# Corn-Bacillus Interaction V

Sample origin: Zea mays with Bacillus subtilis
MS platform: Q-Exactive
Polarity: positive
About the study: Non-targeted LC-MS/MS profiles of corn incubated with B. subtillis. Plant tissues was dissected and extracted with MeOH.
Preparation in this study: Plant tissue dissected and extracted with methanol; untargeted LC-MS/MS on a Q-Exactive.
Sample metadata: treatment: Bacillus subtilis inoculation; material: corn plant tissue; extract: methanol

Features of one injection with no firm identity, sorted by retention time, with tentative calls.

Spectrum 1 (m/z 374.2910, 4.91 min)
81.070 257 C6H9+
93.070 181 C7H9+
95.086 186 C7H11+
105.070 156 C8H9+
107.086 236 C8H11+
109.101 168 C8H13+
118.050 999
125.096 148 C8H13O+
133.101 181 C10H13+
159.117 260 C12H15+
173.118 222 C9H17O3+
177.128 270 C12H17O+
241.180 302 C14H25O3+
275.200 255 C18H27O2+ loss of C2H13NO3
Tentative composition C20H40NO5+. This scan alone may not settle the call.

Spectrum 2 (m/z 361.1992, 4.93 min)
81.071 16 C6H9+
90.978 33
93.071 10 C7H9+
105.071 15 C8H9+
107.086 9 C8H11+
109.102 12 C8H13+
133.102 9 C10H13+
158.966 15
209.118 9 C12H17O3+
265.141 31 C13H22NaO4+ loss of C6H8O
332.224 6
343.188 23 C19H28NaO4+ loss of H2O
344.187 20
361.199 999 C19H30NaO5+ precursor
Composition C19H30NaO5+; not identified further. This ion alone may not settle the call.

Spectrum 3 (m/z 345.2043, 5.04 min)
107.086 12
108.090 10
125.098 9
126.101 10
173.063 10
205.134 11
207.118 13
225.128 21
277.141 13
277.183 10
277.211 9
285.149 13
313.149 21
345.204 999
Tentative composition C19H30NaO4+. This scan alone may not settle the call.

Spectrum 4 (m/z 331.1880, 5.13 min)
75.064 290
81.070 106 C6H9+
85.102 65 C6H13+
91.054 105 C7H7+
95.086 112 C7H11+
109.101 106 C8H13+
123.118 68
149.060 156 C9H9O2+
240.273 83
282.278 123
294.284 71
313.177 463 C18H26NaO3+ loss of H2O
314.185 127 C18H27NaO3+•
331.187 999 C18H28NaO4+ precursor
Tentative composition C18H28NaO4+. This scan alone may not settle the call.

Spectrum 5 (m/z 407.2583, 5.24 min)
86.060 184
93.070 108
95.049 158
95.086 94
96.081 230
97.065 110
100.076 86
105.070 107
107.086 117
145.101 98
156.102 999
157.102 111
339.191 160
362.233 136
Tentative composition C27H35O3+. This scan alone may not settle the call. Much of the strong signal is not assigned to this ion.

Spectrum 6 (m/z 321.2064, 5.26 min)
79.054 63 C6H7+
81.070 83 C6H9+
93.070 83 C7H9+
97.101 141 C7H13+
107.086 98 C8H11+
119.086 74 C9H11+
125.096 170 C8H13O+
135.081 76 C9H11O+
203.128 73 C10H19O4+
223.133 118 C13H19O3+ loss of C6H10O
273.185 100 C18H25O2+ loss of CH4O2
289.180 61 C18H25O3+ loss of CH4O
291.195 999 C18H27O3+ loss of CH2O
305.211 153
A weak lead: FA 18:5;O2 methyl ester, C19H28O4, [M+H]+.

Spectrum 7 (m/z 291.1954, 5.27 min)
79.054 36 C6H7+
81.070 67 C6H9+
93.070 49 C7H9+
95.086 34 C7H11+
105.070 38 C8H9+
107.086 46 C8H11+
119.086 51 C9H11+
131.086 33 C10H11+
145.101 39 C11H13+
209.117 34 C12H17O3+ loss of C6H10
237.112 77
273.185 54 C18H25O2+ loss of H2O
275.200 38
291.195 999 C18H27O3+ precursor
Composition C18H27O3+; not identified further.

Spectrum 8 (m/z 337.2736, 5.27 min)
79.055 110 C6H7+
81.070 555 C6H9+
83.086 217 C6H11+
91.054 75 C7H7+
93.070 155 C7H9+
95.086 513 C7H11+
97.101 148 C7H13+
107.086 121 C8H11+
109.101 250 C8H13+
119.086 89 C9H11+
121.101 110
123.117 111 C9H15+
133.101 99 C10H13+
337.274 999 C21H37O3+ precursor
A weak lead: MG 18:2, C21H38O4, [M+H-H2O]+.

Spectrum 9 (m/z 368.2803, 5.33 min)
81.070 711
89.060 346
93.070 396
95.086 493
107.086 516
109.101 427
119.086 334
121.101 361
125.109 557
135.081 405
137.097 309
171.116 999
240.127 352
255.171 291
Composition C21H38NO4+; not identified further.

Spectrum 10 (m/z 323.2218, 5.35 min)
79.054 166 C6H7+
81.070 416 C6H9+
91.054 224 C7H7+
93.070 294 C7H9+
105.070 235 C8H9+
107.086 374 C8H11+
109.101 388 C8H13+
123.117 166 C9H15+
133.101 999 C10H13+
151.112 859 C10H15O+
183.138 209 C11H19O2+
273.185 275 C18H25O2+ loss of CH6O2
291.195 419 C18H27O3+ loss of CH4O
305.210 168 C19H29O3+ loss of H2O
A weak lead: FA 18:4;O2 methyl ester, C19H30O4, [M+H]+.

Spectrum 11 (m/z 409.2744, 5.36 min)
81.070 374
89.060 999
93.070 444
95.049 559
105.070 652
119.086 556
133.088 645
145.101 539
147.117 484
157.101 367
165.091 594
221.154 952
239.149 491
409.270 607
Small ions: 157.101 C12H13+, 147.117 C11H15+, 145.101 C11H13+, 119.086 C9H11+, 105.070 C8H9+, 93.070 C7H9+, 89.060 C4H9O2+, 81.070 C6H9+.

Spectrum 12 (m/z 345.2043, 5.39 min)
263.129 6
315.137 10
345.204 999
Composition C19H30NaO4+; not identified further. This scan alone may not settle the call.

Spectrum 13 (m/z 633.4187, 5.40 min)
81.070 518 C6H9+
93.070 522 C7H9+
95.049 461 C6H7O+
105.070 779 C8H9+
107.086 607 C8H11+
109.065 576 C7H9O+
109.101 560 C8H13+
119.087 668
121.101 551
133.101 551 C10H13+
145.101 786 C11H13+
163.112 810 C11H15O+
181.122 999 C11H17O2+
221.158 803
Tentative composition C40H57O6+.

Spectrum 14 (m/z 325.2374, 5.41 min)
81.070 54 C6H9+
93.070 54 C7H9+
95.086 42 C7H11+
97.101 45 C7H13+
99.081 55 C6H11O+
107.086 56 C8H11+
125.096 52 C8H13O+
275.200 45 C18H27O2+ loss of CH6O2
293.211 999 C18H29O3+ loss of CH4O
294.214 249
307.227 102 C19H31O3+ loss of H2O
A weak lead: FA 18:3;O2 methyl ester, C19H32O4, [M+H]+.

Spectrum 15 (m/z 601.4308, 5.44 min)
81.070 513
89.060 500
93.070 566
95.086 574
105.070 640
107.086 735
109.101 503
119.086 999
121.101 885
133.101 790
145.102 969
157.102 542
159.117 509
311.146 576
Tentative formulas, best first: C33H61O9+, score 0.59. If right, neutral C33H60O9, [M+H]+. If C33H61O9+: main product ions: 159.117 C12H15+, 157.102 C12H13+, 145.102 C11H13+, 133.101 C10H13+, 119.086 C9H11+, 109.101 C8H13+, 107.086 C8H11+, 105.070 C8H9+, 95.086 C7H11+, 93.070 C7H9+, 81.070 C6H9+.
